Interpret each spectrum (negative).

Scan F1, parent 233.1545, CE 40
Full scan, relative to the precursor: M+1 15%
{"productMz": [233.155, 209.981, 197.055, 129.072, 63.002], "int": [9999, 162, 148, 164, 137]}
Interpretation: The ion is C15H21O2-. Retention time: 25.0 min.

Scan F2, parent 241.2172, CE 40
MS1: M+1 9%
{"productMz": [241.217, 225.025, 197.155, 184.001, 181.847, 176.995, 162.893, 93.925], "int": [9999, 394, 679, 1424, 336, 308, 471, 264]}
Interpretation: Likely formula C15H30O2 ([M-H]-, ion C15H29O2-). Retention time: 25.0 min.

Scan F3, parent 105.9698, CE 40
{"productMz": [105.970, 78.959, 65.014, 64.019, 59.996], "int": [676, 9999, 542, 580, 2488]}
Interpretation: Losses from the precursor: HCN to 78.959. The spectrum may be mixed. Retention time: 25.0 min.

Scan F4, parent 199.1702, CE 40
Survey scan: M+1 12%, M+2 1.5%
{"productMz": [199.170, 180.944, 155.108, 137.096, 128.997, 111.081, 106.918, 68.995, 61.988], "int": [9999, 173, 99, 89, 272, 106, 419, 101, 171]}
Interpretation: The ion is C12H23O2-. Retention time: 25.0 min.

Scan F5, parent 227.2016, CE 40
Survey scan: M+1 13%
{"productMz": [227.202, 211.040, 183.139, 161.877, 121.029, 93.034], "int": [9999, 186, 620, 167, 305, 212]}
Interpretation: Likely formula C14H28O2 ([M-H]-, ion C14H27O2-). Retention time: 25.0 min.

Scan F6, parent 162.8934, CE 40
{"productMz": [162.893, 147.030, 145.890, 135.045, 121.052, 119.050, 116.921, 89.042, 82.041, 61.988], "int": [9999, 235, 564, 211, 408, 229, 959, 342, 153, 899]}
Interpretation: Unassigned. The spectrum may be mixed. Retention time: 25.0 min.

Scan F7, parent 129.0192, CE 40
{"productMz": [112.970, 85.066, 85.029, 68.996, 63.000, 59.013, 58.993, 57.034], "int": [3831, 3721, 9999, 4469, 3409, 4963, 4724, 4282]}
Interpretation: The ion is C5H5O4-. The spectrum may be mixed. Retention time: 25.0 min.

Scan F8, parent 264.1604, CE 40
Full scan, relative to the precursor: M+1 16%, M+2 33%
{"productMz": [264.160, 179.059, 178.051, 168.213, 161.176, 53.939], "int": [9999, 704, 6874, 446, 532, 429], "ion": ["C15H22NO3- (precursor)", "C9H9NO3-•", "C9H8NO3- (loss of C6H14)", "", "", ""]}
Interpretation: Likely formula C15H23NO3 ([M-H]-, ion C15H22NO3-). Retention time: 25.0 min.

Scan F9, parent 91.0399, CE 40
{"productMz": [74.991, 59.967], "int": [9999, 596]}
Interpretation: Ion formula probably C3H7O3-. This scan alone may not settle the call. Much of the strong signal is not assigned to this ion. The spectrum may be mixed. Retention time: 25.0 min.

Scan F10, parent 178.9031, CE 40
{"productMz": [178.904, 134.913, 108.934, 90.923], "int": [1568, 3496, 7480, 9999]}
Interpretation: Likely inorganic or metal-containing ion. Retention time: 25.0 min.

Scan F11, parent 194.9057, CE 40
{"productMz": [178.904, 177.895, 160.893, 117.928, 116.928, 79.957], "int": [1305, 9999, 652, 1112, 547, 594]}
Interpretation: Likely inorganic or metal-containing ion. Retention time: 25.1 min.

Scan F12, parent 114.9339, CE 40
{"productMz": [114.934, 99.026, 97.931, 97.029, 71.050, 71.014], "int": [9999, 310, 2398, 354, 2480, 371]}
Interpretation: Unknown. The spectrum may be mixed. Retention time: 25.1 min.

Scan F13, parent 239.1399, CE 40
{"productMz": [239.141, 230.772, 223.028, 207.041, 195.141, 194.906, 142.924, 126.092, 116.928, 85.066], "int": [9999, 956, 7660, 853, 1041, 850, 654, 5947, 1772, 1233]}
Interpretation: No confident match or formula. The spectrum may be mixed. Retention time: 25.1 min.

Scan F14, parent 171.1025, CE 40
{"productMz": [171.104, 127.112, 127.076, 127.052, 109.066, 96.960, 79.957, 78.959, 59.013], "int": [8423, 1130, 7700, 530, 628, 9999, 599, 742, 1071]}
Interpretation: Ion formula probably C9H15O3-. The spectrum may be mixed. Retention time: 25.1 min.

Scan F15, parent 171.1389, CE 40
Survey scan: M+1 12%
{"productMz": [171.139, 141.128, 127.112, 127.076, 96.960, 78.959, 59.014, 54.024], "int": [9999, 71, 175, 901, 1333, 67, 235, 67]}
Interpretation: Likely formula C10H20O2 ([M-H]-, ion C10H19O2-). Retention time: 25.1 min.

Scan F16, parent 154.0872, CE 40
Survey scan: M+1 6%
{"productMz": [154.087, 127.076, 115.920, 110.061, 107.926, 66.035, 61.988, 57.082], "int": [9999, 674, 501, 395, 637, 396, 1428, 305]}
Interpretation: Ion formula probably C8H12NO2-. Retention time: 25.1 min.

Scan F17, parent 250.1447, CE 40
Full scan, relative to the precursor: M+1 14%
{"productMz": [250.145, 234.224, 218.118, 179.058, 178.051, 166.054, 114.994, 62.037], "int": [9999, 198, 257, 358, 1103, 760, 162, 166], "ion": ["C14H20NO3- (precursor)", "", "C13H16NO2- (loss of CH4O)", "C9H9NO3-•", "C9H8NO3- (loss of C5H12)", "", "", ""]}
Interpretation: Likely formula C14H21NO3 ([M-H]-, ion C14H20NO3-). Retention time: 25.1 min.

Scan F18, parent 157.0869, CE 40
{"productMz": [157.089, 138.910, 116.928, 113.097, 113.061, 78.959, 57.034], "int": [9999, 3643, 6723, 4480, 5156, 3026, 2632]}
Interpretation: Likely formula C8H14O3 ([M-H]-, ion C8H13O3-). The spectrum may be mixed. Retention time: 25.1 min.

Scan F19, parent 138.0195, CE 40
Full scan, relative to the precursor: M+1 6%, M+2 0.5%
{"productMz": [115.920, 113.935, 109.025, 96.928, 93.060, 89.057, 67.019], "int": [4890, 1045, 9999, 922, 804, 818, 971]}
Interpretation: Likely formula C6H5NO3 ([M-H]-, ion C6H4NO3-). Much of the strong signal is not assigned to this ion. Retention time: 25.1 min.

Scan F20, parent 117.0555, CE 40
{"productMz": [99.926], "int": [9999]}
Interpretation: Ion formula probably C5H9O3-. This ion alone may not settle the call. The spectrum may be mixed. Retention time: 25.1 min.

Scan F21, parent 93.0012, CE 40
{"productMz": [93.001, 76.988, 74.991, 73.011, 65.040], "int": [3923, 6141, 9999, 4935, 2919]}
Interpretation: Ion formula probably C2H5O2S-. This ion alone may not settle the call. The spectrum may be mixed. Retention time: 25.1 min.

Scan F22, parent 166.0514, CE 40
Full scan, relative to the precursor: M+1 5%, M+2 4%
{"productMz": [166.054, 80.965, 79.957, 68.996], "int": [9999, 380, 5449, 237], "ion": ["C5H12NO3S- (precursor)", "HO3S- (loss of C5H11N)", "", ""]}
Interpretation: Likely formula C5H13NO3S ([M-H]-, ion C5H12NO3S-). Retention time: 25.1 min.
Chance of each structure for C5H13NO3S [M-H]-: 0.05 5-aminopentane-1-sulfonic acid, NCCCCCS(=O)(=O)O | 0.05 2-(propylamino)ethanesulfonic acid, CCCNCCS(=O)(=O)O | 0.04 2-methyl-1-(methylamino)propane-1-sulfonic acid, CNC(C(C)C)S(=O)(=O)O | 0.04 3-amino-2-methylbutane-2-sulfonic acid, CC(N)C(C)(C)S(=O)(=O)O | 0.82 not listed

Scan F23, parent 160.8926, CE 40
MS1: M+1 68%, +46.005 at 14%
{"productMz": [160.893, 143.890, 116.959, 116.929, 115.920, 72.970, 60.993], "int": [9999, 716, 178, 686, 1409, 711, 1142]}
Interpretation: Likely inorganic or metal-containing ion. Retention time: 25.1 min.

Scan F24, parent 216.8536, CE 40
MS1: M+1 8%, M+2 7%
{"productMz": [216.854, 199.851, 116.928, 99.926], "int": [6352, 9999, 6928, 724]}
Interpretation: Likely inorganic or metal-containing ion. Retention time: 25.1 min.

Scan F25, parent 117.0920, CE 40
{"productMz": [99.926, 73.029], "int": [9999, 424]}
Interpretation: Ion formula probably C6H13O2-. The spectrum may be mixed. Retention time: 25.1 min.

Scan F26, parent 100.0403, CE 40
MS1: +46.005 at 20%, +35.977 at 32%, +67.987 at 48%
{"productMz": [100.040, 58.030, 56.975], "int": [2049, 9999, 1239], "ion": ["C4H6NO2- (precursor)", "C2H4NO- (loss of C2H2O)", ""]}
Interpretation: Likely formula C4H7NO2 ([M-H]-, ion C4H6NO2-). This scan alone may not settle the call. Retention time: 25.1 min.
Chance of each structure for C4H7NO2 [M-H]-: 0.31 Diacetamide, CC(=O)NC(C)=O | 0.69 not listed

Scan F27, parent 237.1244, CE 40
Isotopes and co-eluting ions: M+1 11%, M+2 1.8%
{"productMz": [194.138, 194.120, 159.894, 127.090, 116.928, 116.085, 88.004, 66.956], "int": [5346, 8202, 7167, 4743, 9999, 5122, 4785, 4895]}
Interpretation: Ion formula probably C12H17N2O3-. Much of the strong signal is not assigned to this ion. Retention time: 25.1 min.

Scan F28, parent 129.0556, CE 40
{"productMz": [129.056, 111.045, 85.066, 85.030, 73.029, 68.996, 59.014, 58.994, 51.997], "int": [9999, 3991, 3800, 5041, 3359, 4905, 5143, 4572, 2976], "ion": ["C6H9O3- (precursor)", "C6H7O2- (loss of H2O)", "C5H9O- (loss of CO2)", "C4H5O2- (loss of C2H4O)", "C3H5O2- (loss of C3H4O)", "", "C2H3O2- (loss of C4H6O)", "", ""]}
Interpretation: Ion formula probably C6H9O3-. The spectrum may be mixed. Retention time: 25.1 min.

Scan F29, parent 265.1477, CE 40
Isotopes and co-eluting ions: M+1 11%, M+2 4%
{"productMz": [265.147, 230.845, 96.960], "int": [9398, 420, 9999], "ion": ["C12H25O4S- (precursor)", "", "HO4S- (loss of C12H24)"]}
Interpretation: [M-H]- of C12H26O4S; probably Dodecyl sulfate, CCCCCCCCCCCCOS(=O)(=O)O or a near isomer. Retention time: 25.1 min.
Chance of each structure for C12H26O4S [M-H]-: 0.89 Dodecyl sulfate, CCCCCCCCCCCCOS(=O)(=O)O | 0.11 not listed

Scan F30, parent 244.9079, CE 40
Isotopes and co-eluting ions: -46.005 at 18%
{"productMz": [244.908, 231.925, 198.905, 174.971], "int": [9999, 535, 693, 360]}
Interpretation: Ion formula probably C8Cl3N2O-. Retention time: 25.1 min.

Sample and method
Mass spectrometer: Thermo Q Exactive HF-X Orbitrap
Method: data-dependent MS/MS, negative mode
Run type: pooled QC
Sample metadata: material: Brain; chromatography: HILIC; SeQuant ZIC- pHILIC (150 x 2.1mm,5um)
Project: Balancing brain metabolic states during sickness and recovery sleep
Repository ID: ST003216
